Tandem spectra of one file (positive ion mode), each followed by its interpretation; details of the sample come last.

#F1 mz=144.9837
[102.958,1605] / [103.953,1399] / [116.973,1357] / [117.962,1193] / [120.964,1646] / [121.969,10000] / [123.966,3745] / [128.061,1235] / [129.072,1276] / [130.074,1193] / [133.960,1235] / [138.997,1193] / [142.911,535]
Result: Ion formula probably C5H2N2NaS+. This scan alone may not settle the call. Some main peaks are unassigned, so the spectrum may be mixed. Retention 213 s.

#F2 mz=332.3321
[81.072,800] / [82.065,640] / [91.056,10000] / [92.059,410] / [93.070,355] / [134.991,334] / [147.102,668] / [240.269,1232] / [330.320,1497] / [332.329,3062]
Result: Ion formula probably C23H42N+. Some main peaks are unassigned, so the spectrum may be mixed. Retention 214 s.

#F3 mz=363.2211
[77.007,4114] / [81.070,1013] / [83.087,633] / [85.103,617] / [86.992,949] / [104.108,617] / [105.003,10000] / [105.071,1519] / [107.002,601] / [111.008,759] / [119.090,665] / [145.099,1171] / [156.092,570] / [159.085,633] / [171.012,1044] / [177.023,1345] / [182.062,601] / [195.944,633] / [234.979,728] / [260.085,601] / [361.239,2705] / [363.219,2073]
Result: Ion formula probably C18H35O5S+. This scan alone may not settle the call. Some main peaks are unassigned, so the spectrum may be mixed. Retention 215 s.

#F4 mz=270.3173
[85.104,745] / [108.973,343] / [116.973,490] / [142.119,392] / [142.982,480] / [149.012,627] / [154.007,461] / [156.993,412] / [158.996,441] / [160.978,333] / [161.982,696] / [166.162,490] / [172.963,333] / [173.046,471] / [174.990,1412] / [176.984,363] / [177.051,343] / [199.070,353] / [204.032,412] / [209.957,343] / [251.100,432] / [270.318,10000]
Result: Ion formula probably C18H40N+. This scan alone may not settle the call. Retention 215 s.

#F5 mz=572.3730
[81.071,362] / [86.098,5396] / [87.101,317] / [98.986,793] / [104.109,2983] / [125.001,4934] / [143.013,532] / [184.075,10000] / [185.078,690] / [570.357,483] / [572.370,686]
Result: Ion formula probably C28H56NNaO7P+. Another ion of the same compound would help confirm this. Confidence 0.83. Retention 216 s.
Peaks:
- 572.370: precursor
- 104.109: C5H14NO+
- 86.098: C5H12N+

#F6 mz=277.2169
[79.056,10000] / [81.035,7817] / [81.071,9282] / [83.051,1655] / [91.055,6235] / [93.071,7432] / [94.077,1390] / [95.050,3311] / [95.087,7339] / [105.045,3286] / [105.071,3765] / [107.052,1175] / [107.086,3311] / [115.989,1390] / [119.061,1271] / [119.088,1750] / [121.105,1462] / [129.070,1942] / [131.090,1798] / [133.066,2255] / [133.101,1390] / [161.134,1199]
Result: The ion is C18H29O2+. Confidence 1.00. Retention 217 s.
Peaks:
- 161.134: C12H17+
- 133.101: C10H13+
- 133.066: C9H9O+
- 129.070: C10H9+
- 107.086: C8H11+
- 105.071: C8H9+
- 95.087: C7H11+
- 95.050: C6H7O+
- 93.071: C7H9+
- 91.055: C7H7+
- 83.051: C5H7O+
- 81.071: C6H9+

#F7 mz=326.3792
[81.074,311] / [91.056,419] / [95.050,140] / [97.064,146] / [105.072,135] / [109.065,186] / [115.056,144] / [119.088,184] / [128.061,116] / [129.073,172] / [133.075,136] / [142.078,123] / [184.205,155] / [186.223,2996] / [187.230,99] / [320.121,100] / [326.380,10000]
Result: [M]+ of C22H48N; a weak lead is Didecyl-dimethylammonium, CCCCCCCCCC[N+](C)(C)CCCCCCCCCC or something close to it. Confidence 0.58. Retention 222 s.
Peaks:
- 326.380: precursor
- 186.223: C12H28N+
- 184.205: C12H26N+
Structure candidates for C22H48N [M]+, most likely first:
- Didecyl-dimethylammonium, CCCCCCCCCC[N+](C)(C)CCCCCCCCCC 58%
- other 42%

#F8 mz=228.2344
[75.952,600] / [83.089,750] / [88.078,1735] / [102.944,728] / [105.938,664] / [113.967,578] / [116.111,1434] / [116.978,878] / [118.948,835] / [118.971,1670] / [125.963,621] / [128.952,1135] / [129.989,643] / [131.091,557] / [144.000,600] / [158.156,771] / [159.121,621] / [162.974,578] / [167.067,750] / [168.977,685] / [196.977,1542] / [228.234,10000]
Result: Ion formula probably C14H30NO+. This scan alone may not settle the call. Retention 223 s.

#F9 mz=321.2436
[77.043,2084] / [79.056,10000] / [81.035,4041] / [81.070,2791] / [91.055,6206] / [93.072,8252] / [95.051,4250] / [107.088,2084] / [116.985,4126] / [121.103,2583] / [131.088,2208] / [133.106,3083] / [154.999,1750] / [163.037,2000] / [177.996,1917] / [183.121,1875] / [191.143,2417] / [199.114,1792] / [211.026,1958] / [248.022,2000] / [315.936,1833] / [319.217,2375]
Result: Ion formula probably C20H33O3+. Some main peaks are unassigned, so the spectrum may be mixed. Retention 224 s.

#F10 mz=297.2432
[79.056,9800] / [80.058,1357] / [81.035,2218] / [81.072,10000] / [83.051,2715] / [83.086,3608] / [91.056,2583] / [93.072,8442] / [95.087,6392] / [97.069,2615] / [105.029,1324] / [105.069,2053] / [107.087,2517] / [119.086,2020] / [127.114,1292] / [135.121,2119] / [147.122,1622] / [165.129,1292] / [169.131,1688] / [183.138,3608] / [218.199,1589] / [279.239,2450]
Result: The ion is C18H33O3+. This scan alone may not settle the call. Some main peaks are unassigned, so the spectrum may be mixed. Retention 224 s.

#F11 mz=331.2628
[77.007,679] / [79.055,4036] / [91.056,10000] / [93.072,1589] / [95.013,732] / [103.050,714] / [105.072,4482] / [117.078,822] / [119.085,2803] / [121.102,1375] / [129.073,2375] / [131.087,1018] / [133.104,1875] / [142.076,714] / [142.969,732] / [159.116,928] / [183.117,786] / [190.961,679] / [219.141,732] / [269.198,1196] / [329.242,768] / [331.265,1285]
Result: Ion formula probably C22H35O2+. Confidence 0.86. Retention 227 s.
Peaks:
- 331.265: precursor
- 159.116: C12H15+
- 131.087: C10H11+
- 121.102: C9H13+
- 119.085: C9H11+
- 105.072: C8H9+
- 95.013: C5H3O2+
- 91.056: C7H7+
- 79.055: C6H7+

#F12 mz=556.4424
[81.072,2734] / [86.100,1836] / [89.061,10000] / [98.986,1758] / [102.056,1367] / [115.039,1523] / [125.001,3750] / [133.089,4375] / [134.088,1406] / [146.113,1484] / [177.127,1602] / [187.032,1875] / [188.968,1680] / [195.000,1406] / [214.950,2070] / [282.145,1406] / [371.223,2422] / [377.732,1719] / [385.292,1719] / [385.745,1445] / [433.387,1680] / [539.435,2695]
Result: Ion formula probably C28H62NO9+. Retention 227 s.

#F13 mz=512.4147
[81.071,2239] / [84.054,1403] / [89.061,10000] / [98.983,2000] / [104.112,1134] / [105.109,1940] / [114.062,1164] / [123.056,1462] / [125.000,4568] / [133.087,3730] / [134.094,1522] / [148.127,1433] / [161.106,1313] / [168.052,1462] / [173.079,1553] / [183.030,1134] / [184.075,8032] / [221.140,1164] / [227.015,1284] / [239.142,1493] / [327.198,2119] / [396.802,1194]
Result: Fragments with one fitting formula: 89.061 C4H9O2+, 84.054 C3H6N3+, 81.071 C6H9+. Commonly read as 89.061 (polyethylene glycol unit), though other structures fit. Retention 227 s.

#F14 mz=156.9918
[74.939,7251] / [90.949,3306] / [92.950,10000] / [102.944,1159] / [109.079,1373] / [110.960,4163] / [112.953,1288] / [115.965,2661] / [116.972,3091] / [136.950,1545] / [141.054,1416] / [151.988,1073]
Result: Reads as inorganic or metal-containing ion. Confidence 0.80. Retention 229 s.

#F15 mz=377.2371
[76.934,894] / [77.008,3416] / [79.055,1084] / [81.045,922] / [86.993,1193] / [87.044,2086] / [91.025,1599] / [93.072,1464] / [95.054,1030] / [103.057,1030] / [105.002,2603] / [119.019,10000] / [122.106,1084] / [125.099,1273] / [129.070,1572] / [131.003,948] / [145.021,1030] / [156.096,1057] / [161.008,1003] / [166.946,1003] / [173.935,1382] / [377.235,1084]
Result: The ion is C19H37O5S+. This scan alone may not settle the call. Some main peaks are unassigned, so the spectrum may be mixed. Retention 230 s.

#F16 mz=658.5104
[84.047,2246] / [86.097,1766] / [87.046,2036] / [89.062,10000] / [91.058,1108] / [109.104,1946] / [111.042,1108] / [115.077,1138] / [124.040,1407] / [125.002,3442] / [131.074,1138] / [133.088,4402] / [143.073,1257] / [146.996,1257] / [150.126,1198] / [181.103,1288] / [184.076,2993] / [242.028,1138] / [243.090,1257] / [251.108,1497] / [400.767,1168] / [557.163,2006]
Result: Ion formula probably C33H72NO11+. Some main peaks are unassigned, so the spectrum may be mixed. Retention 233 s.

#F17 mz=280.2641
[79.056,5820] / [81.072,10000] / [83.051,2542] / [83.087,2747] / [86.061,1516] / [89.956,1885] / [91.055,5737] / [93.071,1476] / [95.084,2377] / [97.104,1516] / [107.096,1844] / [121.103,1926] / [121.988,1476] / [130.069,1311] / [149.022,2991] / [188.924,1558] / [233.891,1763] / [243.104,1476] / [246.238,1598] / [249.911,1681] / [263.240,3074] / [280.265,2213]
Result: The ion is C18H34NO+. Some main peaks are unassigned, so the spectrum may be mixed. Retention 234 s.

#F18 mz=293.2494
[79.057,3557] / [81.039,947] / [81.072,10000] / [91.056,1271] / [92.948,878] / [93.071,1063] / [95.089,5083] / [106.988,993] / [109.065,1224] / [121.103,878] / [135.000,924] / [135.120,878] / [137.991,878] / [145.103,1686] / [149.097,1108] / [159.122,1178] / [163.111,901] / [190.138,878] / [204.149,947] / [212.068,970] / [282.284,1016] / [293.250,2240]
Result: Ion formula probably C19H33O2+. Some main peaks are unassigned, so the spectrum may be mixed. Retention 235 s.

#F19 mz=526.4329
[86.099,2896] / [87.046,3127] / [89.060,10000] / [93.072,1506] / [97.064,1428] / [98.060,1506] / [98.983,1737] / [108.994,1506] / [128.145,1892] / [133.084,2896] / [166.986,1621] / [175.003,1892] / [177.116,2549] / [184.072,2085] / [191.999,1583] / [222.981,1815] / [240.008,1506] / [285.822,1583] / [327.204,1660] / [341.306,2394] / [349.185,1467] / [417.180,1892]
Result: Ion formula probably C27H60NO8+. This scan alone may not settle the call. Some main peaks are unassigned, so the spectrum may be mixed. Retention 237 s.

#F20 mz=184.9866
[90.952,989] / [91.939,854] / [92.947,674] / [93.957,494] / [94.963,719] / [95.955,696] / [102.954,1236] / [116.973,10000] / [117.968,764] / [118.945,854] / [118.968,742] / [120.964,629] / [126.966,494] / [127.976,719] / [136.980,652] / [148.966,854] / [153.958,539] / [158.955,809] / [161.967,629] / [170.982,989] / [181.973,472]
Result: Reads as inorganic or metal-containing ion. This scan alone may not settle the call. Confidence 0.78. Retention 238 s.

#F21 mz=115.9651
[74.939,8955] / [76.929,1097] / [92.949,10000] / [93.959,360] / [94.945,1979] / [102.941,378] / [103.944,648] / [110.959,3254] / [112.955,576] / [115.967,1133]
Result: Reads as inorganic or metal-containing ion. Confidence 0.80. Retention 238 s.

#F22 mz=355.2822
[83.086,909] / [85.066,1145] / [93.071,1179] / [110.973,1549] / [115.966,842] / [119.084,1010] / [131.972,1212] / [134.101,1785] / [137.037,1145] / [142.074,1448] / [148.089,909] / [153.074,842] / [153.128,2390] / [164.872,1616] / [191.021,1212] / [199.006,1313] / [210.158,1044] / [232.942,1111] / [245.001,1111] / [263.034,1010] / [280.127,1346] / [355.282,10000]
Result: Fragments with one fitting formula: 93.071 C7H9+, 83.086 C6H11+. Retention 239 s.

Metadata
Listed for the study as a whole: Mus musculus, Trypanosoma cruzi
MS platform: maXis
Preparation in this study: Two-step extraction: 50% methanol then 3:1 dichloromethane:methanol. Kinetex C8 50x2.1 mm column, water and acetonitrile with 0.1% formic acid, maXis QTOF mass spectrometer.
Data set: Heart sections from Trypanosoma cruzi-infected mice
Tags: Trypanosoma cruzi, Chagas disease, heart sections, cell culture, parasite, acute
